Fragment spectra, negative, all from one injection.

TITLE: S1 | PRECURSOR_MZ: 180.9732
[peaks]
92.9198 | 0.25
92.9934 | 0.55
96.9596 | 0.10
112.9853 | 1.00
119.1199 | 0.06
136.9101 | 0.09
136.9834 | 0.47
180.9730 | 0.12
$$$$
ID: Tentatively Trifluoroacetic acid, O=C(O)C(F)(F)F (C2HF3O2, [M-H+HCOONa]-). Another ion of the same compound would help confirm this. The spectrum may be mixed. RT 801 s. Energy setting: 35.
Assigned peaks: 180.9730 C3HF3NaO4- precursor | 136.9834 C2HF3NaO2- (loss of CO2) | 112.9853 C2F3O2- (loss of CHNaO2)

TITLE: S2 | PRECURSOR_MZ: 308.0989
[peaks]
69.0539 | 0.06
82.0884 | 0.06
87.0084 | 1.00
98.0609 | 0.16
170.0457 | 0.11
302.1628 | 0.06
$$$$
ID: Likely N-acetylneuraminate, CC(=O)NC1C(O)CC(O)(C(=O)O)OC1C(O)C(O)CO or a close isomer (C11H19NO9, [M-H]-). Likely class: Organooxygen compounds. RT 801 s. Energy setting: 35.
Assigned peaks: 170.0457 C7H8NO4- | 98.0609 C5H8NO- | 87.0084 C3H3O3-
Ranked candidates for C11H19NO9 [M-H]-: N-acetylneuraminate, CC(=O)NC1C(O)CC(O)(C(=O)O)OC1C(O)C(O)CO 0.40 | Aceneuramic acid, CC(=O)NC(C(O)CC(=O)C(=O)O)C(O)C(O)C(O)CO 0.08 | not listed 0.52

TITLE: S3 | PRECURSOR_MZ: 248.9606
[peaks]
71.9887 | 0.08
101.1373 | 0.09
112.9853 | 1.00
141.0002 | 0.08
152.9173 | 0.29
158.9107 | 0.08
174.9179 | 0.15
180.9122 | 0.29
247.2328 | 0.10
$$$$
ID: Reads as inorganic or metal-containing ion. RT 801 s. Energy setting: 35.

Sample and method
Organism: Homo sapiens
Mass spectrometer: Thermo Fusion Tribrid Orbitrap
Study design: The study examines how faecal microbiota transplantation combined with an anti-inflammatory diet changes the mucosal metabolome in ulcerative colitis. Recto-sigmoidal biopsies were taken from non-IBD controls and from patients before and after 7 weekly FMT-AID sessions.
Sample: treatment: after FMT-AID; clinical group: ulcerative colitis; material: colon biopsy; factor: Post-FMT; sample source: Biopsy
Data set: Assessment of the effects of Faecal microbiota transplantation with anti-inflammatory diet (FMT-AID) on mucosal metabolome in patients with ulcerative colitis.
